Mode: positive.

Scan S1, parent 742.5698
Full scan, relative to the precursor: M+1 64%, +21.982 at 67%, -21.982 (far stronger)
683.4970, Intensität 999 = C37H73NaO7P+ loss of C3H9N; 742.5703, Intensität 546 = C40H82NNaO7P+ precursor; 184.0730, Intensität 385; 146.9815, Intensität 365 = C2H5NaO4P+; 537.5231, Intensität 360 = C35H69O3+; 86.0968, Intensität 252 = C5H12N+; 85.1015, Intensität 143 = C6H13+; 559.5048, Intensität 127 = C35H68NaO3+; 601.5176, Intensität 37; 99.1172, Intensität 23
Result: Tentative composition C40H82NNaO7P+. A better scan would help confirm this. Confidence 0.70. Elutes at 669 s. Energy setting: 25.

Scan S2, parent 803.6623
184.0729, Intensität 999 = C5H15NO4P+; 185.0764, Intensität 299; 186.0774, Intensität 205; 386.2762, Intensität 50; 385.2728, Intensität 43; 86.0968, Intensität 41 = C5H12N+; 187.0809, Intensität 24
Result: Tentative composition C45H92N2O7P+. Confidence 0.72. The spectrum may be mixed. Elutes at 670 s. Energy setting: 25.

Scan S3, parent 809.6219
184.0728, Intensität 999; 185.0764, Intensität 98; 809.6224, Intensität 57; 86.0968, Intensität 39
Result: Tentative composition C47H87NO7P+. Elutes at 673 s. Energy setting: 25.

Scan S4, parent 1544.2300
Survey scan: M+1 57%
184.0728, Intensität 999 = C5H15NO4P+; 772.6194, Intensität 107; 185.0764, Intensität 58; 86.0968, Intensität 39; 1544.2258, Intensität 33 = C88H173N2O14P2+ precursor; 198.0886, Intensität 26; 747.6077, Intensität 25; 797.6234, Intensität 23
Result: Lipid PC O-36:2 (C44H86NO7P, [2M+H]+); chains and positions are not fixed. Another ion of the same compound would help confirm this. Confidence 0.91. Elutes at 678 s. Energy setting: 25.

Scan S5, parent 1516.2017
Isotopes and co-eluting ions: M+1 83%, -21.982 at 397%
184.0729, Intensität 999 = C5H15NO4P+; 746.6041, Intensität 135; 770.6030, Intensität 87; 86.0968, Intensität 40 = C5H12N+; 1516.2008, Intensität 39 = C86H169N2O14P2+ precursor; 198.0886, Intensität 25
Result: Tentative composition C86H169N2O14P2+. Elutes at 676 s. Energy setting: 25.

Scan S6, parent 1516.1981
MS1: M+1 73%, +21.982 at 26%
184.0728, Intensität 999 = C5H15NO4P+; 746.6032, Intensität 91; 770.6040, Intensität 57; 185.0764, Intensität 45; 86.0968, Intensität 35; 1516.1968, Intensität 31 = C86H169N2O14P2+ precursor; 198.0886, Intensität 21; 771.6074, Intensität 20
Result: Tentative composition C86H169N2O14P2+. Elutes at 669 s. Energy setting: 25.

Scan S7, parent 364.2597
364.2593, Intensität 999 = C18H39NO4P+ precursor; 266.2836, Intensität 815 = C18H36N+ loss of H3PO4; 95.0858, Intensität 17
Result: Probably SPBP 18:0;O2, C18H40NO5P, as [M+H-H2O]+. Confidence 0.73. Elutes at 673 s. Energy setting: 25.

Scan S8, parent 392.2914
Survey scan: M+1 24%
392.2912, Intensität 999 = C20H43NO4P+ precursor; 294.3148, Intensität 784 = C20H40N+ loss of H3PO4
Result: Tentative composition C20H43NO4P+. Confidence 0.65. Elutes at 669 s. Energy setting: 25.
Candidates for C20H42NO4P [M+H]+, with the chance of each: CCCCCCCCC=CCCCCCCCCNCCOP(=O)(O)O 30%; something else 70%

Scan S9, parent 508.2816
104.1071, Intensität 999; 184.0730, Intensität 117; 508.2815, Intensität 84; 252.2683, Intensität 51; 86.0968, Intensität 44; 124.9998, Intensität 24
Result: Ranked ion formulas (unconfirmed): C27H43NO6P+, score 0.51. If right, neutral C27H42NO6P, [M+H]+. Under C27H43NO6P+: peaks explained: 252.2683 C17H34N+, 184.0730 C5H15NO4P+, 104.1071 C5H14NO+, 86.0968 C5H12N+. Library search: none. Elutes at 671 s. Energy setting: 25.

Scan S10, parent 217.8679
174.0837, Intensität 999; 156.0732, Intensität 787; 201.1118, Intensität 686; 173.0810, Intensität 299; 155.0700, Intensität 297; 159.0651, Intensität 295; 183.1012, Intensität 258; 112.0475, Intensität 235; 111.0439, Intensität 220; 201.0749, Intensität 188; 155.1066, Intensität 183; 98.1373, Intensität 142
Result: No formula scored well. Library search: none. Elutes at 668 s. Energy setting: 25.

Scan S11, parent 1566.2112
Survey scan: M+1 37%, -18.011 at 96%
184.0728, Intensität 999; 746.6033, Intensität 61; 822.6296, Intensität 42; 86.0968, Intensität 40 = C5H12N+; 820.6201, Intensität 39; 185.0764, Intensität 35; 1566.2133, Intensität 30 = C88H172N2NaO14P2+ precursor; 744.5881, Intensität 22; 198.0885, Intensität 21
Result: Probably PC O-36:2, C44H86NO7P, as [2M+Na]+. Another ion of the same compound would help confirm this. Confidence 0.85. Elutes at 670 s. Energy setting: 25.

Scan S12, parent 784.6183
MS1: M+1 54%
184.0729, Intensität 999 = C5H15NO4P+; 784.6147, Intensität 52 = C45H87NO7P+ precursor; 86.0968, Intensität 43 = C5H12N+; 725.4861, Intensität 40; 162.9554, Intensität 25
Result: Tentative composition C45H87NO7P+. A better scan would help confirm this. Confidence 0.88. Elutes at 677 s. Energy setting: 25.

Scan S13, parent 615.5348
615.5330, Intensität 999 = C40H71O4+ precursor; 341.3044, Intensität 972 = C21H41O3+; 95.0858, Intensität 325 = C7H11+; 327.2886, Intensität 267 = C20H39O3+; 81.0703, Intensität 215 = C6H9+; 93.0702, Intensität 212 = C7H9+; 109.1013, Intensität 199 = C8H13+; 85.1016, Intensität 164 = C6H13+; 107.0857, Intensität 149 = C8H11+; 97.1015, Intensität 137 = C7H13+; 121.1012, Intensität 136 = C9H13+; 191.1791, Intensität 122 = C14H23+; 83.0860, Intensität 117 = C6H11+; 79.0546, Intensität 106 = C6H7+; 123.1168, Intensität 105 = C9H15+; 135.1167, Intensität 96 = C10H15+; 257.2253, Intensität 70; 111.1170, Intensität 58 = C8H15+; 395.3149, Intensität 56 = C24H43O4+; 267.2674, Intensität 53; 119.0855, Intensität 53 = C9H11+; 131.0854, Intensität 53 = C10H11+
Result: Tentative composition C40H71O4+. Confidence 0.87. Elutes at 677 s. Energy setting: 25.

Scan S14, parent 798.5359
184.0728, Intensität 999; 185.0764, Intensität 146; 755.4968, Intensität 120 = C43H73NaO7P+ loss of C2H5N; 798.5454, Intensität 69 = C45H78NNaO7P+ precursor; 657.5204, Intensität 60; 164.0079, Intensität 54 = C2H8NNaO4P+; 86.0968, Intensität 35; 186.0774, Intensität 31; 120.9661, Intensität 30; 487.2205, Intensität 23
Result: Tentative composition C45H78NNaO7P+. Confidence 0.85. The spectrum may be mixed. Elutes at 672 s. Energy setting: 25.

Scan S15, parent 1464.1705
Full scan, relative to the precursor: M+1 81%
184.0728, Intensität 999 = C5H15NO4P+; 720.5886, Intensität 144; 744.5882, Intensität 73; 1464.1699, Intensität 41 = C82H165N2O14P2+ precursor; 86.0968, Intensität 31; 746.6038, Intensität 20
Result: Probably PC O-33:1, C41H82NO7P, as [2M+H]+. Another ion of the same compound would help confirm this. Confidence 0.88. Elutes at 671 s. Energy setting: 25.

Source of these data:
Sample origin: Homo sapiens
MS platform: ABI Sciex 6600 TripleTOF
Study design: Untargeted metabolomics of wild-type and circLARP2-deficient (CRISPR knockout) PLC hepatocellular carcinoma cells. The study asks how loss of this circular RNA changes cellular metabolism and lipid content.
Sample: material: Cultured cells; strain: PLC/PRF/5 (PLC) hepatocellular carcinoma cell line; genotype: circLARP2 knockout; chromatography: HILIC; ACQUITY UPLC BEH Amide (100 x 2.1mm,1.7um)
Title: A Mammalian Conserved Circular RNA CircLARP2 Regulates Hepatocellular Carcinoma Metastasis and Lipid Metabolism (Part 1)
